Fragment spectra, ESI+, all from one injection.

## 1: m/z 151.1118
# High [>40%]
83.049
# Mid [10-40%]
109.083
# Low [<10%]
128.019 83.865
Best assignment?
Likely formula C10H14O ([M+H]+, ion C10H15O+). Elutes at 210 s.
Peak assignments: 83.049 C5H7O+ (loss of C5H8)

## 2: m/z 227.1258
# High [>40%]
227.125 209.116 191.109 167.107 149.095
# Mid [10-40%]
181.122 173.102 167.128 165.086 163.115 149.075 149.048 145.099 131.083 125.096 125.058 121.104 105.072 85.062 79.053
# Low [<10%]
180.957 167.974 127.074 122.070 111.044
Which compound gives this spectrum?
Composition C12H19O4+; not identified further. A better scan would help confirm this. Elutes at 128 s.

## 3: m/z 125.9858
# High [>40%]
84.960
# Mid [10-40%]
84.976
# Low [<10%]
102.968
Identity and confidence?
Probably not a sample metabolite as such: calcium adduct ion, CaC3H4NO2+. A better scan would help confirm this. Elutes at 49 s.

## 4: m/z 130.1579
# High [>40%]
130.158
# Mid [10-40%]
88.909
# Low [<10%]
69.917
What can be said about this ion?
Best ion formula, uncertain: C8H20N+. A better scan would help confirm this. Elutes at 71 s.

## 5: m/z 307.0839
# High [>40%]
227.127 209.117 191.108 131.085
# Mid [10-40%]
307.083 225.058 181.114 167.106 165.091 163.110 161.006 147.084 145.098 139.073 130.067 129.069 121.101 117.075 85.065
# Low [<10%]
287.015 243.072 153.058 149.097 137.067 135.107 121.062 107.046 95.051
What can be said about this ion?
Likely formula C12H18O7S ([M+H]+, ion C12H19O7S+). A better scan would help confirm this. Elutes at 122 s.
Peak assignments: 307.083 precursor | 227.127 C12H19O4+ (loss of SO3) | 225.058 C11H13O3S+ (loss of CH6O4) | 209.117 C12H17O3+ (loss of H2O4S) | 191.108 C9H19O2S+ | 167.106 C10H15O2+ | 165.091 C10H13O2+ | 163.110 C11H15O+ | 153.058 C5H13O3S+ | 149.097 C10H13O+ | 147.084 C7H15OS+ | 131.085 C10H11+ | 129.069 C10H9+ | 121.101 C9H13+ | 85.065 C5H9O+
Candidates for C12H18O7S [M+H]+, with the chance of each: Sulfo jasmonate, O=C(O)CC1CCC(=O)C1CC=CCCOS(=O)(=O)O, p=0.20 | CC(C=CCC1C(=O)CCC1CC(=O)O)OS(=O)(=O)O, p=0.03 | other, p=0.77

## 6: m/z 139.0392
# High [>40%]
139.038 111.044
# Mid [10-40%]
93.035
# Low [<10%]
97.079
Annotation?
Likely formula C7H6O3 ([M+H]+, ion C7H7O3+). Elutes at 65 s.
Peak assignments: 139.038 precursor | 111.044 C6H7O2+ (loss of CO)
Candidates for C7H6O3 [M+H]+, with the chance of each: 2,5-Dihydroxybenzaldehyde, O=Cc1cc(O)ccc1O, p=0.34 | 3,4-Dihydroxybenzaldehyde, O=Cc1ccc(O)c(O)c1, p=0.07 | 3a,6a-dihydro-3H-cyclopenta[b]furan-2,6-dione, O=C1CC2C=CC(=O)C2O1, p=0.07 | 2,3-Dihydroxybenzaldehyde, O=Cc1cccc(O)c1O, p=0.03 | other, p=0.49

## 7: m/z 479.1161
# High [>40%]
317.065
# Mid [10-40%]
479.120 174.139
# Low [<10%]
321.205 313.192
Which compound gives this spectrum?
Best ion formula, uncertain: C22H23O12+. Class: Flavonoids. Elutes at 161 s.
Peak assignments: 479.120 precursor | 317.065 C16H13O7+

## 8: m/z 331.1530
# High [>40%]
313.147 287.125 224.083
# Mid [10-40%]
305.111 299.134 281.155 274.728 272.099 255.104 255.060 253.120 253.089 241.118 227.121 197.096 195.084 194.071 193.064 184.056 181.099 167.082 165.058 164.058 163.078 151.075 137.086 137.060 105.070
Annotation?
Composition C19H23O5+; not identified further. A better scan would help confirm this. Elutes at 163 s.

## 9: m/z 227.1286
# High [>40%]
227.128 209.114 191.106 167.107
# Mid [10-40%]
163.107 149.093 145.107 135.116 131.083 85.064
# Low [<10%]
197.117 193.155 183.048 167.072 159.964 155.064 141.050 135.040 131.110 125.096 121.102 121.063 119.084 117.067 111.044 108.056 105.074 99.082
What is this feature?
Composition C12H19O4+; not identified further. A better scan would help confirm this. Elutes at 131 s.

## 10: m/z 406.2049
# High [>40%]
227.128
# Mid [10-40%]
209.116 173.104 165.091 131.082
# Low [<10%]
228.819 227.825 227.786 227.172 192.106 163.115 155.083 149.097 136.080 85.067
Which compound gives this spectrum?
Likely formula C18H28O9 ([M+NH4]+, ion C18H32NO9+). Elutes at 121 s.
Peak assignments: 227.128 C12H19O4+ | 209.116 C12H17O3+ | 165.091 C10H13O2+ | 149.097 C10H13O+
Candidates for C18H28O9 [M+NH4]+, with the chance of each: 12:4+3O fatty acyl hexoside, O=C(O)CC1CCC(=O)C1CC=CCCOC1OC(CO)C(O)C(O)C1O, p=0.31 | other, p=0.69

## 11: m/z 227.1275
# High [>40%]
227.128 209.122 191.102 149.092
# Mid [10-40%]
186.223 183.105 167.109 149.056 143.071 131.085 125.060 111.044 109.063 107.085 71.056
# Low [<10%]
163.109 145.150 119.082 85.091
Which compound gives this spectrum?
Composition C12H19O4+; not identified further. Much of the strong signal is not assigned to this ion. Elutes at 122 s.

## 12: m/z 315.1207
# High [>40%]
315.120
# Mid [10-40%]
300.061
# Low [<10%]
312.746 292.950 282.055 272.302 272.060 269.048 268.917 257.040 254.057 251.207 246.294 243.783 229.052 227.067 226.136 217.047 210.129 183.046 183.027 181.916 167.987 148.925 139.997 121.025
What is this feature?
Composition C16H20NaO5+; not identified further. This ion alone may not settle the call. Elutes at 271 s.

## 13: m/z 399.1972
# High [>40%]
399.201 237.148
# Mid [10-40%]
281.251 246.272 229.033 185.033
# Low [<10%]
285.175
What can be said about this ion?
Best ion formula, uncertain: C18H32NaO8+. A better scan would help confirm this. Elutes at 208 s.

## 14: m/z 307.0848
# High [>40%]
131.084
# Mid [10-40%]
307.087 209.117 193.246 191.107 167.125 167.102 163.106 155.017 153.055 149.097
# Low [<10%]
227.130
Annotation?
Likely formula C12H18O7S ([M+H]+, ion C12H19O7S+). A better scan would help confirm this. Elutes at 106 s.
Peak assignments: 307.087 precursor | 209.117 C12H17O3+ (loss of H2O4S) | 153.055 C8H9O3+ | 149.097 C10H13O+ | 131.084 C10H11+
Candidates for C12H18O7S [M+H]+, with the chance of each: Sulfo jasmonate, O=C(O)CC1CCC(=O)C1CC=CCCOS(=O)(=O)O, p=0.20 | CC(C=CCC1C(=O)CCC1CC(=O)O)OS(=O)(=O)O, p=0.03 | other, p=0.77

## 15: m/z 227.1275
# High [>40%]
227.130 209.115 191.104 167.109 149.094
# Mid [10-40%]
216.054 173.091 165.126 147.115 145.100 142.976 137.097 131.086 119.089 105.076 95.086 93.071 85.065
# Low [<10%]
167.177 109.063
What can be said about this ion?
Mass differences fit H2O to 209.115, C5H8O4 to 95.086. Small ions: 95.086 C7H11+, 93.071 C7H9+. Elutes at 120 s.

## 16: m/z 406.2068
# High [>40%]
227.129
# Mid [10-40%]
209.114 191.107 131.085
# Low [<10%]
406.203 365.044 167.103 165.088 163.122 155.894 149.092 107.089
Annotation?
Likely formula C18H28O9 ([M+NH4]+, ion C18H32NO9+). A better scan would help confirm this. Elutes at 122 s.
Peak assignments: 406.203 precursor | 227.129 C12H19O4+ | 191.107 C12H15O2+ | 131.085 C10H11+
Candidates for C18H28O9 [M+NH4]+, with the chance of each: 12:4+3O fatty acyl hexoside, O=C(O)CC1CCC(=O)C1CC=CCCOC1OC(CO)C(O)C(O)C1O, p=0.18 | other, p=0.82

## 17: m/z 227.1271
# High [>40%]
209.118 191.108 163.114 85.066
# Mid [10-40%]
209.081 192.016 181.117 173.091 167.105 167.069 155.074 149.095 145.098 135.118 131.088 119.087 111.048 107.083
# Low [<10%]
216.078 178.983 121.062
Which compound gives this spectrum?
Mass differences fit C2H4O2 to 167.105. Small ions: 135.118 C10H15+. Elutes at 124 s.

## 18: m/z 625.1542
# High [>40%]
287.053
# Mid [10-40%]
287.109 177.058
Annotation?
Tentatively COc1cc(C=CC(=O)OCC2OC(Oc3cc(O)c4c(=O)cc(-c5ccc(O)c(O)c5)oc4c3)C(O)C(O)C2O)ccc1O or a related isomer (C31H28O14, [M+H]+). Class: Flavonoids. A better scan would help confirm this. Elutes at 200 s.
Peak assignments: 287.109 C13H19O7+ | 287.053 C15H11O6+
Candidates for C31H28O14 [M+H]+, with the chance of each: COc1cc(C=CC(=O)OCC2OC(Oc3cc(O)c4c(=O)cc(-c5ccc(O)c(O)c5)oc4c3)C(O)C(O)C2O)ccc1O, p=0.10 | other, p=0.90

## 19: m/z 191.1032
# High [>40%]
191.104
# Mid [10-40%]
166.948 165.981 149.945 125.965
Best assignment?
Best ion formula, uncertain: C10H16NaO2+. A better scan would help confirm this. Elutes at 273 s.

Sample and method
Sample origin: Rosmarinus officinalis
MS platform: Maxis II qTOF
Study design: 3D molecular cartography of a rosemary plant, mapping metabolite distribution across plant zones and organs (leaf, stem, flower). Samples were taken from numbered zones of one plant, with solvent blanks included.
Setting: plant zone 2
Method: Maxis II qTOF
Material: leaf
Data set: Rosmarinus officinalis - Rosemary plant - 3D molecular cartography
